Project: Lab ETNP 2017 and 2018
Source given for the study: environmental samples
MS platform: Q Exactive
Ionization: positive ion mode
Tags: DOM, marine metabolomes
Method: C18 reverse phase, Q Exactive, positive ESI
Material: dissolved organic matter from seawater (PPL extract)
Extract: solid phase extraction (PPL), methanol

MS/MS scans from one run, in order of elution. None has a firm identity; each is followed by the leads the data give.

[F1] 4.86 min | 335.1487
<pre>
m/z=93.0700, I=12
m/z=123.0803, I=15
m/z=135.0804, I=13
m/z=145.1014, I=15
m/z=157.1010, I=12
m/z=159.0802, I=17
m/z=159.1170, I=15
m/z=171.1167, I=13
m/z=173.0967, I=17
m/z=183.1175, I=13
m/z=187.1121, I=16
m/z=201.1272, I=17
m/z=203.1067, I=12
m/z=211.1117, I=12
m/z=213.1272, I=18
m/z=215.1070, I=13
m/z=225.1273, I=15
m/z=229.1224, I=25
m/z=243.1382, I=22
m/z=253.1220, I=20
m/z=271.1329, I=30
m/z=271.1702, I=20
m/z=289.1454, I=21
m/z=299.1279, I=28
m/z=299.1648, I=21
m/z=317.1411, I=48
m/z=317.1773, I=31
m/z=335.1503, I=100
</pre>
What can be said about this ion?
Likely formula C18H22O6 ([M+H]+, ion C18H23O6+). (p = 0.73).
Peaks: m/z 93.0700 C7H9+; m/z 123.0803 C8H11O+; m/z 135.0804 C9H11O+; m/z 145.1014 C11H13+; m/z 157.1010 C12H13+; m/z 159.0802 C11H11O+; m/z 159.1170 C12H15+; m/z 171.1167 C13H15+; m/z 173.0967 C12H13O+; m/z 183.1175 C14H15+; m/z 187.1121 C13H15O+; m/z 201.1272 C14H17O+; m/z 203.1067 C13H15O2+; m/z 211.1117 C15H15O+; m/z 213.1272 C15H17O+; m/z 215.1070 C14H15O2+; m/z 225.1273 C16H17O+; m/z 229.1224 C15H17O2+; m/z 243.1382 C16H19O2+ (loss of C2H4O4); m/z 253.1220 C17H17O2+ (loss of CH6O4); m/z 271.1329 C17H19O3+ (loss of CH2O2 + H2O); m/z 299.1279 C18H19O4+ (loss of 2 H2O); m/z 335.1503 C18H23O6+ (precursor)

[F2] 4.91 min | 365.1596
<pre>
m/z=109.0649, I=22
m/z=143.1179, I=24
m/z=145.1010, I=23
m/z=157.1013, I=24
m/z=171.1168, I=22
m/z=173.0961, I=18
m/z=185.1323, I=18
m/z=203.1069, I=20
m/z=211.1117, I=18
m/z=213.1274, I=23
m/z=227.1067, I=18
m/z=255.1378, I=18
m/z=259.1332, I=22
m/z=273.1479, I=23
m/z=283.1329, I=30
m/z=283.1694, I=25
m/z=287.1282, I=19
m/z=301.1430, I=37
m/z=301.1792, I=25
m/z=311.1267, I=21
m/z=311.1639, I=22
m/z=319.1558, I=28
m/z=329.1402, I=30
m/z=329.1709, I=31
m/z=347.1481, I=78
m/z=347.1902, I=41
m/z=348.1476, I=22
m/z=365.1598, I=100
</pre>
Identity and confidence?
Likely formula C19H24O7 ([M+H]+, ion C19H25O7+). (p = 0.85).
Peaks: m/z 109.0649 C7H9O+; m/z 145.1010 C11H13+; m/z 157.1013 C12H13+; m/z 171.1168 C13H15+; m/z 173.0961 C12H13O+; m/z 185.1323 C14H17+; m/z 203.1069 C13H15O2+; m/z 211.1117 C15H15O+; m/z 213.1274 C15H17O+; m/z 227.1067 C15H15O2+; m/z 255.1378 C17H19O2+; m/z 259.1332 C16H19O3+; m/z 273.1479 C17H21O3+ (loss of C2H4O4); m/z 283.1329 C18H19O3+ (loss of CH6O4); m/z 287.1282 C17H19O4+ (loss of C2H6O3); m/z 301.1430 C18H21O4+ (loss of CH2O2 + H2O); m/z 311.1267 C19H19O4+ (loss of 3 H2O); m/z 347.1481 C19H23O6+ (loss of H2O); m/z 365.1598 C19H25O7+ (precursor)

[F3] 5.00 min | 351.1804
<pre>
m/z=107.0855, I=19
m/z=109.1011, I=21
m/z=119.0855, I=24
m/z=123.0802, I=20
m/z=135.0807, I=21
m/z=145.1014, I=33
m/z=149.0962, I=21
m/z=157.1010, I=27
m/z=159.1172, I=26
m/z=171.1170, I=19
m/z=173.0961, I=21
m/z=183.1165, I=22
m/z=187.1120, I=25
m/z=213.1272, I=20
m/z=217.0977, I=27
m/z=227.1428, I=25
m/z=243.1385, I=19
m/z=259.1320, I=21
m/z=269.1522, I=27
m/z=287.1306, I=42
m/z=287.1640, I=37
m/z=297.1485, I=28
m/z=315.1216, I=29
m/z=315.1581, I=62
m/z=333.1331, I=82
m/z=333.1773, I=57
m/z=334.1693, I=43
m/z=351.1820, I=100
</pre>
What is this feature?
Likely formula C19H26O6 ([M+H]+, ion C19H27O6+). (p = 0.84).
Peaks: m/z 107.0855 C8H11+; m/z 109.1011 C8H13+; m/z 119.0855 C9H11+; m/z 123.0802 C8H11O+; m/z 135.0807 C9H11O+; m/z 145.1014 C11H13+; m/z 149.0962 C10H13O+; m/z 157.1010 C12H13+; m/z 159.1172 C12H15+; m/z 171.1170 C13H15+; m/z 173.0961 C12H13O+; m/z 183.1165 C14H15+; m/z 187.1120 C13H15O+; m/z 213.1272 C15H17O+; m/z 227.1428 C16H19O+; m/z 243.1385 C16H19O2+; m/z 259.1320 C16H19O3+ (loss of C3H8O3); m/z 287.1640 C18H23O3+ (loss of CH2O2 + H2O); m/z 297.1485 C19H21O3+ (loss of 3 H2O); m/z 315.1581 C19H23O4+ (loss of 2 H2O); m/z 351.1820 C19H27O6+ (precursor)

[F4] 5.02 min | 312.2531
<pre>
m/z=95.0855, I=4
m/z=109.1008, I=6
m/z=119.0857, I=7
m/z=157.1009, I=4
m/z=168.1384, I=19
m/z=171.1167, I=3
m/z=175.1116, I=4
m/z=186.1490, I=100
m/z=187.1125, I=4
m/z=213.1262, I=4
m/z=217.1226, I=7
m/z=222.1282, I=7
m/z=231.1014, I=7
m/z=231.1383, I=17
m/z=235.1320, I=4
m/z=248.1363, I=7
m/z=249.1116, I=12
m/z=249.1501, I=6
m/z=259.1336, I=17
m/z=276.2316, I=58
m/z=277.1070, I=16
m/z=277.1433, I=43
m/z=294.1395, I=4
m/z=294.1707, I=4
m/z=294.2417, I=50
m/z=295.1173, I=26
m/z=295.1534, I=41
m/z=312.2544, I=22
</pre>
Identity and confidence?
Likely formula C18H33NO3 ([M+H]+, ion C18H34NO3+). (p = 0.75).
Peaks: m/z 109.1008 C8H13+; m/z 119.0857 C9H11+; m/z 168.1384 C10H18NO+; m/z 186.1490 C10H20NO2+; m/z 276.2316 C18H30NO+ (loss of 2 H2O); m/z 294.2417 C18H32NO2+ (loss of H2O); m/z 312.2544 C18H34NO3+ (precursor)

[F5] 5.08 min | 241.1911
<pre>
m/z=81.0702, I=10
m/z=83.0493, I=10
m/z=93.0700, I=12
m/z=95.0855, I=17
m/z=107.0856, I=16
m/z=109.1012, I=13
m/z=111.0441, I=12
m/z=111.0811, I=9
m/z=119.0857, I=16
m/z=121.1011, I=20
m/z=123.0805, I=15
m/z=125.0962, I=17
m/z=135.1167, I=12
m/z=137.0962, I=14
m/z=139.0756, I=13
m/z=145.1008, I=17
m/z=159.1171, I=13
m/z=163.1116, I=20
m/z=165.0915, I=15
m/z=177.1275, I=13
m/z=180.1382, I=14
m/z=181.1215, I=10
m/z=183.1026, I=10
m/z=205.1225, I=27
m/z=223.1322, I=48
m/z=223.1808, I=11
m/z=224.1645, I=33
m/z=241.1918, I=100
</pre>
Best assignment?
Ion formula C13H25N2O2+; adduct and structure open. (p = 0.93).
Peaks: m/z 81.0702 C6H9+; m/z 83.0493 C5H7O+; m/z 93.0700 C7H9+; m/z 95.0855 C7H11+; m/z 107.0856 C8H11+; m/z 109.1012 C8H13+; m/z 111.0441 C6H7O2+; m/z 111.0811 C7H11O+; m/z 119.0857 C9H11+; m/z 121.1011 C9H13+; m/z 123.0805 C8H11O+; m/z 125.0962 C8H13O+; m/z 135.1167 C10H15+; m/z 137.0962 C9H13O+; m/z 139.0756 C8H11O2+; m/z 145.1008 C11H13+ (loss of C2H12N2O2); m/z 159.1171 C12H15+ (loss of CH10N2O2); m/z 163.1116 C11H15O+ (loss of C2H10N2O); m/z 177.1275 C12H17O+ (loss of CH8N2O); m/z 180.1382 C11H18NO+ (loss of C2H7NO); m/z 181.1215 C11H17O2+ (loss of C2H8N2); m/z 223.1808 C13H23N2O+ (loss of H2O); m/z 224.1645 C13H22NO2+ (loss of NH3); m/z 241.1918 C13H25N2O2+ (precursor)

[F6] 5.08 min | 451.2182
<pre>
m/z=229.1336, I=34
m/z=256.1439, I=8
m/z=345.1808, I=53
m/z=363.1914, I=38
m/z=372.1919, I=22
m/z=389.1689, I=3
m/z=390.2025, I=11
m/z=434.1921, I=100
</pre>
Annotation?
Ion formula probably C21H31N4O7+. (p = 0.55).
Peaks: m/z 229.1336 C14H17N2O+; m/z 256.1439 C15H18N3O+; m/z 345.1808 C19H25N2O4+; m/z 363.1914 C19H27N2O5+ (loss of C2H4N2O2); m/z 372.1919 C20H26N3O4+ (loss of CH5NO3); m/z 390.2025 C20H28N3O5+ (loss of CH3NO2); m/z 434.1921 C21H28N3O7+ (loss of NH3)

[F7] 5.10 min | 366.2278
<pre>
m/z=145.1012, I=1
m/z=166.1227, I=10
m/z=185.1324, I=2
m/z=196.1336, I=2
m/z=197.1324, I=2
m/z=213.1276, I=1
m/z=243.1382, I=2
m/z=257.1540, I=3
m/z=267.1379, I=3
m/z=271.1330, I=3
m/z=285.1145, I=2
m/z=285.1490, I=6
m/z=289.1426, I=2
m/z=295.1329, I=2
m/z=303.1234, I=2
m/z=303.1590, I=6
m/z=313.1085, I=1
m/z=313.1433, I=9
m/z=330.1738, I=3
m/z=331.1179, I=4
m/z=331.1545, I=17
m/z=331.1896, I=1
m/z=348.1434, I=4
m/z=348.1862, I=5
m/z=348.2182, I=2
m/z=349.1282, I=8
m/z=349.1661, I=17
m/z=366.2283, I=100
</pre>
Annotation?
Reads as calcium adduct ion (CaC14H36N3O5+). (p = 0.65)

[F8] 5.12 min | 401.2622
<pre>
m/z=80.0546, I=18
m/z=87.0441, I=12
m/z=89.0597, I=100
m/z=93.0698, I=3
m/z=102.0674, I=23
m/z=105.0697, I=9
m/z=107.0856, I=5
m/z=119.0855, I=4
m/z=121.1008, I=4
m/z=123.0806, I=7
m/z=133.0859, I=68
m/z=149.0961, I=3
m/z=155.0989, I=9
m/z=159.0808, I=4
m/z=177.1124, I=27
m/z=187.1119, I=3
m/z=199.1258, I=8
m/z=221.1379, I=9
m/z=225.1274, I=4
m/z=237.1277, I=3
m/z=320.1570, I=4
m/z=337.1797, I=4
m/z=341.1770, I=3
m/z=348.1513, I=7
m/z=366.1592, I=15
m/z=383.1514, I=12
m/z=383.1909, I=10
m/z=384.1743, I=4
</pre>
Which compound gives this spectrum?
Small ions: 133.0859 C6H13O3+, 123.0806 C8H11O+, 105.0697 C8H9+, 89.0597 C4H9O2+, 87.0441 C4H7O2+.

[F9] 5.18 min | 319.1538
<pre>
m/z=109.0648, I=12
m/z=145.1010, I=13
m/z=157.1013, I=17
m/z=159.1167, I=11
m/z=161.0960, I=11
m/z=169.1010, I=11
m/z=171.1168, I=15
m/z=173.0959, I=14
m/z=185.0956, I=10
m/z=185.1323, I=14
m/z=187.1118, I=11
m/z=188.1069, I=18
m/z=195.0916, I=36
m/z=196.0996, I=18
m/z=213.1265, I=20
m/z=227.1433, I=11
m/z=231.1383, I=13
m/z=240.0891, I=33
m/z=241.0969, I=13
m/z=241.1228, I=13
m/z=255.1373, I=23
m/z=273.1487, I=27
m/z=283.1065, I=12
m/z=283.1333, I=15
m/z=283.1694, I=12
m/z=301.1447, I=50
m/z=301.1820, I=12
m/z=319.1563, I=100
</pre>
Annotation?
Precursor loses 2 H2O to 283.1333, CH2O2 to 273.1487, CH2O2 + H2O to 255.1373, C6H10O5 to 157.1013. Small ions: 171.1168 C13H15+, 169.1010 C13H13+, 159.1167 C12H15+, 157.1013 C12H13+, 145.1010 C11H13+, 109.0648 C7H9O+.

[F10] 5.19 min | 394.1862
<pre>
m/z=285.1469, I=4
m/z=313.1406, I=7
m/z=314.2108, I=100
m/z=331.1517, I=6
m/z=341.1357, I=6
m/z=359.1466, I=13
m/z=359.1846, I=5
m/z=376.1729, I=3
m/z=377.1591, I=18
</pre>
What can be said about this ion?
Ion formula probably C20H28NO7+.

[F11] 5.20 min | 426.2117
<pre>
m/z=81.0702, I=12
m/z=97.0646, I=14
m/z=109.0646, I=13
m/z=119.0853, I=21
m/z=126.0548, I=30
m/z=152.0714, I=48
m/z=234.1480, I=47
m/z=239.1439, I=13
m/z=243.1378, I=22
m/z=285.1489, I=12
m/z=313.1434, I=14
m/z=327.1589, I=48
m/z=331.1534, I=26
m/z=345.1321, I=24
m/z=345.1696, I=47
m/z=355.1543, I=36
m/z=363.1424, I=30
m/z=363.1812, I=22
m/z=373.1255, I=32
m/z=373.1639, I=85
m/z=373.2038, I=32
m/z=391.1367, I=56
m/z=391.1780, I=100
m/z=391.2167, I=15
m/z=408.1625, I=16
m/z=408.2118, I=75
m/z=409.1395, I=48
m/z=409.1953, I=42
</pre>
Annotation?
Small ions: 126.0548 C6H8NO2+, 119.0853 C9H11+, 109.0646 C7H9O+, 97.0646 C6H9O+, 81.0702 C6H9+.

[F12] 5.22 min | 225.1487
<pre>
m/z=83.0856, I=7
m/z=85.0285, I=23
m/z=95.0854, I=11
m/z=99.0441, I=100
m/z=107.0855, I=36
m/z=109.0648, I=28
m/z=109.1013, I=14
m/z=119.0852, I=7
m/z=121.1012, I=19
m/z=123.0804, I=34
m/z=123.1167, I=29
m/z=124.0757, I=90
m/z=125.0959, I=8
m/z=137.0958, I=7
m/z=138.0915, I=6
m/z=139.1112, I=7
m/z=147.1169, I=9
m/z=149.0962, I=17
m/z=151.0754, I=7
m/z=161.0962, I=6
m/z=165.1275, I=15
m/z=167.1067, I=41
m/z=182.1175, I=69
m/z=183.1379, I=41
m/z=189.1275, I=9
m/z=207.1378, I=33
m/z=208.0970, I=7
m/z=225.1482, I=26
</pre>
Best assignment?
Likely formula C13H20O3 ([M+H]+, ion C13H21O3+). (p = 0.81).
Peaks: m/z 83.0856 C6H11+; m/z 85.0285 C4H5O2+; m/z 95.0854 C7H11+; m/z 99.0441 C5H7O2+; m/z 107.0855 C8H11+; m/z 109.0648 C7H9O+; m/z 109.1013 C8H13+; m/z 119.0852 C9H11+; m/z 121.1012 C9H13+; m/z 123.0804 C8H11O+; m/z 123.1167 C9H15+; m/z 125.0959 C8H13O+; m/z 137.0958 C9H13O+ (loss of C4H8O2); m/z 139.1112 C9H15O+ (loss of C4H6O2); m/z 147.1169 C11H15+ (loss of C2H6O3); m/z 149.0962 C10H13O+ (loss of C3H8O2); m/z 151.0754 C9H11O2+ (loss of C4H10O); m/z 161.0962 C11H13O+ (loss of C2H8O2); m/z 165.1275 C11H17O+ (loss of C2H4O2); m/z 167.1067 C10H15O2+ (loss of C3H6O); m/z 183.1379 C11H19O2+ (loss of C2H2O); m/z 189.1275 C13H17O+ (loss of 2 H2O); m/z 207.1378 C13H19O2+ (loss of H2O); m/z 225.1482 C13H21O3+ (precursor)

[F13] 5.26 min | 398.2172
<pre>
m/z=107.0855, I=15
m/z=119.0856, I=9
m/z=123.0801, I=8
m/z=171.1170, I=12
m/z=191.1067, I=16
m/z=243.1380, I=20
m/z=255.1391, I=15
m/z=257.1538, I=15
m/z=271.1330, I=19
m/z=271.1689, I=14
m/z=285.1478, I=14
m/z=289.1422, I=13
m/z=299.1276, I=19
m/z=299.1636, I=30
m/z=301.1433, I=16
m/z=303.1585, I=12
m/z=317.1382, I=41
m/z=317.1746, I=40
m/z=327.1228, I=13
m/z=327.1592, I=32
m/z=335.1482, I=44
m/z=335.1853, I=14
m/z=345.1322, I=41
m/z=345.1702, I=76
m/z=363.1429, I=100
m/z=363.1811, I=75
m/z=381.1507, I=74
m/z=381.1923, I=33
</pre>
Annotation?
Likely formula C20H28O7 ([M+NH4]+, ion C20H32NO7+). (p = 0.95).
Peaks: m/z 107.0855 C8H11+; m/z 119.0856 C9H11+; m/z 123.0801 C8H11O+; m/z 171.1170 C13H15+; m/z 191.1067 C12H15O2+; m/z 257.1538 C17H21O2+; m/z 271.1330 C17H19O3+; m/z 271.1689 C18H23O2+; m/z 285.1478 C18H21O3+; m/z 289.1422 C17H21O4+; m/z 299.1276 C18H19O4+ (loss of C2H13NO3); m/z 299.1636 C19H23O3+ (loss of CH9NO4); m/z 301.1433 C18H21O4+ (loss of C2H11NO3); m/z 303.1585 C18H23O4+ (loss of C2H9NO3); m/z 317.1382 C18H21O5+ (loss of C2H11NO2); m/z 317.1746 C19H25O4+ (loss of CH7NO3); m/z 327.1592 C20H23O4+ (loss of H9NO3); m/z 335.1482 C18H23O6+ (loss of C2H9NO); m/z 335.1853 C19H27O5+ (loss of CH5NO2); m/z 345.1702 C20H25O5+ (loss of 2 H2O + NH3); m/z 363.1811 C20H27O6+ (loss of H2O + NH3); m/z 381.1923 C20H29O7+ (loss of NH3)

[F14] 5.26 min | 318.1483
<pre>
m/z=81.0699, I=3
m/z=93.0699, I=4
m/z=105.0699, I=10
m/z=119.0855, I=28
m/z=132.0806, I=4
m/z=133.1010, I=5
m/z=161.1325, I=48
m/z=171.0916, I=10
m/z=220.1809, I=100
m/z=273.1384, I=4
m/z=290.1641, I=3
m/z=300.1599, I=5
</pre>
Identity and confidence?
Small ions: 171.0916 C11H11N2+, 161.1325 C12H17+, 133.1010 C10H13+, 119.0855 C9H11+, 105.0699 C8H9+. Ranked ion formulas (unconfirmed): C13H24N3O4S+ (score 0.33, explains 88%).

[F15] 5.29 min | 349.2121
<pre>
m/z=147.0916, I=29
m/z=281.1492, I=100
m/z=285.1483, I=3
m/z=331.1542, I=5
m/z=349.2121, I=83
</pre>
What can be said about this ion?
Ion formula probably C19H29N2O4+. (p = 0.58).
Peaks: m/z 147.0916 C9H11N2+; m/z 281.1492 C14H21N2O4+ (loss of C5H8); m/z 349.2121 C19H29N2O4+ (precursor)
